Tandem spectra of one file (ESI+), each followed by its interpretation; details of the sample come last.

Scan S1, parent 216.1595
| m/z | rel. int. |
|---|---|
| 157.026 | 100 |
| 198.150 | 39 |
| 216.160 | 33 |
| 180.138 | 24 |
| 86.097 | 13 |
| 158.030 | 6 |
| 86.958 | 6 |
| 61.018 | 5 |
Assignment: Assigned ions: 198.150 C11H20NO2+, 180.138 C11H18NO+, 86.097 C5H12N+. Ion formula probably C11H22NO3+. RT = 122 s

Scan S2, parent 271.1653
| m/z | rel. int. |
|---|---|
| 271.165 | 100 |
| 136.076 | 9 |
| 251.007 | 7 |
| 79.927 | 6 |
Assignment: Ion formula probably C13H23N2O4+. This scan alone may not settle the call. RT = 122 s

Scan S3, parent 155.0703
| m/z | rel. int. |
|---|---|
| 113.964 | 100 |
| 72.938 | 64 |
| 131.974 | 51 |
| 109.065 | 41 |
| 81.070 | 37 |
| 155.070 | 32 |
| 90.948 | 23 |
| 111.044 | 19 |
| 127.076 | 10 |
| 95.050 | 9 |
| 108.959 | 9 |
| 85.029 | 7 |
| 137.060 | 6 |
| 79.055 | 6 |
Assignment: Fragments: 111.044 C6H7O2+, 109.065 C7H9O+, 81.070 C6H9+. Ion formula C8H11O3+; adduct and structure open. Some main peaks are unassigned, so the spectrum may be mixed. RT = 124 s

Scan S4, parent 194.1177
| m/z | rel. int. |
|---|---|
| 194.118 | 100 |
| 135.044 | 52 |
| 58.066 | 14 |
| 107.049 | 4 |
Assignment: Main product ions: 135.044 C8H7O2+, 107.049 C7H7O+, 58.066 C3H8N+. Tentatively (4-carboxyphenyl)methyl-trimethylazanium, C[N+](C)(C)Cc1ccc(C(=O)O)cc1 (C11H16NO2, [M]+). (p = 0.58). RT = 124 s.
Ranked candidates for C11H16NO2 [M]+: (4-carboxyphenyl)methyl-trimethylazanium, C[N+](C)(C)Cc1ccc(C(=O)O)cc1, p=0.58; (3-carboxyphenyl)methyl-trimethylazanium, C[N+](C)(C)Cc1cccc(C(=O)O)c1, p=0.06; not listed, p=0.36

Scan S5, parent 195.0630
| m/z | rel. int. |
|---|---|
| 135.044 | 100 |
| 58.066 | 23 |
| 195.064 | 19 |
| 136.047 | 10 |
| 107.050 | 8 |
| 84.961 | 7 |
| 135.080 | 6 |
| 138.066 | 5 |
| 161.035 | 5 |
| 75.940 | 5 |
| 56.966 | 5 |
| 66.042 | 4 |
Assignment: Ion formula probably C8H12NaO4+. This ion alone may not settle the call. (p = 0.71). RT = 124 s

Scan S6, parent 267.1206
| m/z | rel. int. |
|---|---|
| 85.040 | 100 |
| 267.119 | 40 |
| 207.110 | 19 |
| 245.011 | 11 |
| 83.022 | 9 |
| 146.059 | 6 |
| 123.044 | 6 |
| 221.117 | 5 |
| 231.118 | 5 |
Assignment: Ion formula C12H20NaO5+; adduct and structure open. This ion alone may not settle the call. Some main peaks are unassigned, so the spectrum may be mixed. RT = 125 s

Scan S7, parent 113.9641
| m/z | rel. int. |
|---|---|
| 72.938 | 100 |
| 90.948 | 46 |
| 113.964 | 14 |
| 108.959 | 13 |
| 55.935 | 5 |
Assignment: Likely iron adduct ion: FeC2H4NO+. (p = 0.97). RT = 129 s

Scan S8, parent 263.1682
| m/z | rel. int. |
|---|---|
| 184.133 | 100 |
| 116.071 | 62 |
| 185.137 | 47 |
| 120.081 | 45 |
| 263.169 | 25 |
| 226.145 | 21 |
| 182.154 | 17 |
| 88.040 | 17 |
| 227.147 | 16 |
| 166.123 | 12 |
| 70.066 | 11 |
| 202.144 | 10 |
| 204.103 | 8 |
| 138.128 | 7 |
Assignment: C12H24NO5+; most likely C12H23NO5 as [M+H]+. No structure assigned. What was isolated is the M+1 isotope of that ion. (p = 0.90). RT = 130 s

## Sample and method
Source: Rattus norvegicus
Mass spectrometer: Q Exactive
Latitude and longitude as deposited: 42.06 N, 87.67 W
Treatment: prebiotic diet (GOS and polydextrose)
Time: time point 2
Extract: methanol-water methanol-water (1:1)
Method: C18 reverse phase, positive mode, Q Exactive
Material: feces
Strain: Sprague Dawley
Project: ONR Primary - Stool and Plasma
Tags: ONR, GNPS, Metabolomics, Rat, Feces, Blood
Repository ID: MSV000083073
